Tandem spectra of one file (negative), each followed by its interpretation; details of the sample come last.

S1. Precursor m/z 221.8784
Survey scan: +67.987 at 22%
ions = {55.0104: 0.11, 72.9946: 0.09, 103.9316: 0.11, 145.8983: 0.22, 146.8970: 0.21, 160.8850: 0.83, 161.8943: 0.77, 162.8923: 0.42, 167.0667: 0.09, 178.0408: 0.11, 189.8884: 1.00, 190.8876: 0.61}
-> Likely inorganic or metal-containing ion. RT = 1441 s Energy setting: 21.5.

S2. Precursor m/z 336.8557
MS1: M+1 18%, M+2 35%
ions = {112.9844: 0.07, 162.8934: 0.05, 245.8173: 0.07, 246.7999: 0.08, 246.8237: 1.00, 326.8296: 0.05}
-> Likely inorganic or metal-containing ion. This scan alone may not settle the call. RT = 1441 s Energy setting: 21.5.

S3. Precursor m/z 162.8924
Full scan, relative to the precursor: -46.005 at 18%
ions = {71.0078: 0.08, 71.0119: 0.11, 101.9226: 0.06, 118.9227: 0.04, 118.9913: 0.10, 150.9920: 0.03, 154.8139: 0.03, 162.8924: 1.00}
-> Likely inorganic or metal-containing ion. This scan alone may not settle the call. RT = 1440 s Energy setting: 21.5.

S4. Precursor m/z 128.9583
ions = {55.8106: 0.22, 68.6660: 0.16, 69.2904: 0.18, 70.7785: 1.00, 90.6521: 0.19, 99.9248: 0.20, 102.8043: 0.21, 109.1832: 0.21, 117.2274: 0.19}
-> Likely inorganic or metal-containing ion. This scan alone may not settle the call. The spectrum may be mixed. RT = 1439 s Energy setting: 21.5.

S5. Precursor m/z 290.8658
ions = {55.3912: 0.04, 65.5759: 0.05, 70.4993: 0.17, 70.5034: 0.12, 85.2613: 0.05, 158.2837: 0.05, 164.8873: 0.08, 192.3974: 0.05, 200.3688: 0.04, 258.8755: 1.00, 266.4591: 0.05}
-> Likely inorganic or metal-containing ion. This scan alone may not settle the call. RT = 1441 s Energy setting: 21.5.

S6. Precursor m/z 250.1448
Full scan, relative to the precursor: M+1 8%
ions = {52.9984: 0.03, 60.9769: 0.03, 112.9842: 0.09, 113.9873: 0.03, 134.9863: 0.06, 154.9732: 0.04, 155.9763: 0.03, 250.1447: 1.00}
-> Likely inorganic or metal-containing ion. This scan alone may not settle the call. RT = 1438 s Energy setting: 21.5.

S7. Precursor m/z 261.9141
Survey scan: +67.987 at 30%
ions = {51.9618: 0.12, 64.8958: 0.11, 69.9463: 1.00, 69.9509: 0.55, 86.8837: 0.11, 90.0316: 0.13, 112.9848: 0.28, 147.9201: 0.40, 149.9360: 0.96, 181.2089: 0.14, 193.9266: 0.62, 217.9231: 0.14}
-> Likely inorganic or metal-containing ion. RT = 1435 s Energy setting: 21.5.

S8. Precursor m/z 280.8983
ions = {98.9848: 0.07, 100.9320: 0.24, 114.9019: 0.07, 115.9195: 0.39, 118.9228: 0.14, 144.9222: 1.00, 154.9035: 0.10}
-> Likely inorganic or metal-containing ion. RT = 1440 s Energy setting: 21.5.

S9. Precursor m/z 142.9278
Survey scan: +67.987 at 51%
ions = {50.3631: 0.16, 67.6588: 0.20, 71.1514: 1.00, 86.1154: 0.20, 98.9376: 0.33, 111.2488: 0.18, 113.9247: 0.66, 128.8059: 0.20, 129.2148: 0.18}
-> Likely inorganic or metal-containing ion. This scan alone may not settle the call. RT = 1435 s Energy setting: 21.5.

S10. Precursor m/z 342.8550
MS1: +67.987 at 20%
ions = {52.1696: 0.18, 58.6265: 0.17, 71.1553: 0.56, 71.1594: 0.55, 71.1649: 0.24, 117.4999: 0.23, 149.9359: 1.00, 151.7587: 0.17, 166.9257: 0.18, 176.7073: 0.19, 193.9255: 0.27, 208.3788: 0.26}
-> Likely inorganic or metal-containing ion. This scan alone may not settle the call. RT = 1442 s Energy setting: 21.5.

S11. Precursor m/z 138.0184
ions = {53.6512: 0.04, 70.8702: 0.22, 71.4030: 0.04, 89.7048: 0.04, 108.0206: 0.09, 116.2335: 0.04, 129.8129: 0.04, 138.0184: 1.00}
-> Likely inorganic or metal-containing ion. This scan alone may not settle the call. RT = 1434 s Energy setting: 21.5.

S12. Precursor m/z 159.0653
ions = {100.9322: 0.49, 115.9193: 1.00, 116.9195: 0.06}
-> Likely inorganic or metal-containing ion. The spectrum may be mixed. RT = 1440 s Energy setting: 21.5.

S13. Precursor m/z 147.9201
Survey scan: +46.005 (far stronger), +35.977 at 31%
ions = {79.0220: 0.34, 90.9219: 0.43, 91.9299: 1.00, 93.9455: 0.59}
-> Likely inorganic or metal-containing ion. RT = 1436 s Energy setting: 21.5.

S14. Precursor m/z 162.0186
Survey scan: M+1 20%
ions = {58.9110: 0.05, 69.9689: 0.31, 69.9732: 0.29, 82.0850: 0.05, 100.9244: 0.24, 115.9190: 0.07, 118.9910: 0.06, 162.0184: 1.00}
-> Likely inorganic or metal-containing ion. RT = 1436 s Energy setting: 21.5.

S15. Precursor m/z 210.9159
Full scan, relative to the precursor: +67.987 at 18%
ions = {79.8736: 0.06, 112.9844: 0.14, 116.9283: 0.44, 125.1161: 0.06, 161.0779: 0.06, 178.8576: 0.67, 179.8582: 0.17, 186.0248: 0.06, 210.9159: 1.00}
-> Likely inorganic or metal-containing ion. RT = 1440 s Energy setting: 21.5.

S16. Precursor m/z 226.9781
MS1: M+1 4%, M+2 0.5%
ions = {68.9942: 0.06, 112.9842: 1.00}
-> Likely inorganic or metal-containing ion. This scan alone may not settle the call. RT = 1442 s Energy setting: 21.5.

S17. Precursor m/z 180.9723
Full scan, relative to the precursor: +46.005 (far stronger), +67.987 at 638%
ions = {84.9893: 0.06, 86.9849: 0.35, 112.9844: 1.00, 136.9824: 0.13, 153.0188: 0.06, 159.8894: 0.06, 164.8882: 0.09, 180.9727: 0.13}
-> Likely inorganic or metal-containing ion. RT = 1438 s Energy setting: 21.5.

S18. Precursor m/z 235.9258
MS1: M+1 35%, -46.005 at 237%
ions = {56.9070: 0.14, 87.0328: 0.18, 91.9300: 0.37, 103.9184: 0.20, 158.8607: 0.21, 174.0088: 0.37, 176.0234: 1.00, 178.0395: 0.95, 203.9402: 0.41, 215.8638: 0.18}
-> Likely inorganic or metal-containing ion. This scan alone may not settle the call. RT = 1438 s Energy setting: 21.5.

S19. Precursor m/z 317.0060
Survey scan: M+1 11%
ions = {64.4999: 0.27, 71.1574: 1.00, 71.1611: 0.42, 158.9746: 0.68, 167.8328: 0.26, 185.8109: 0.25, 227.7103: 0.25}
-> Likely inorganic or metal-containing ion. This scan alone may not settle the call. RT = 1441 s Energy setting: 21.5.

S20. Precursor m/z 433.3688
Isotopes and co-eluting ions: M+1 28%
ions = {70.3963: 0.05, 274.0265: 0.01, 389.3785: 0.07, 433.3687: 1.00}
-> Precursor loses CO2 to 389.3785. Composition C28H49O3-; not identified further. This scan alone may not settle the call. RT = 1437 s Energy setting: 21.5.

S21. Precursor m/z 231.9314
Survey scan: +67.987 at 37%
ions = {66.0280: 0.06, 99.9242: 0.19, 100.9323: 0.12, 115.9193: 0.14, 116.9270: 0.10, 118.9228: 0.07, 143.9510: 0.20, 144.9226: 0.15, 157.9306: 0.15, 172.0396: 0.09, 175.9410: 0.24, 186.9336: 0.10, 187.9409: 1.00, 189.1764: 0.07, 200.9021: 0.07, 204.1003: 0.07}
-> Likely inorganic or metal-containing ion. RT = 1442 s Energy setting: 21.5.

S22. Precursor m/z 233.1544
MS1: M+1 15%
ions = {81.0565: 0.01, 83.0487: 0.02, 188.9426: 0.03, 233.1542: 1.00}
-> Likely inorganic or metal-containing ion. This scan alone may not settle the call. RT = 1434 s Energy setting: 21.5.

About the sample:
Organism or sample type: Solanum lycopersicum
MS platform: Thermo Q Exactive Plus Orbitrap
Run details: material: roots; extract: isopropanol/chloroform/methanol lipid extraction; method: C30 reversed phase, negative mode; treatment: hypoxia (48 h waterlogging); strain: Moneymaker; chromatography: Reversed phase; Thermo Accucore C30 (150 x 2.1mm,2.6um)
Data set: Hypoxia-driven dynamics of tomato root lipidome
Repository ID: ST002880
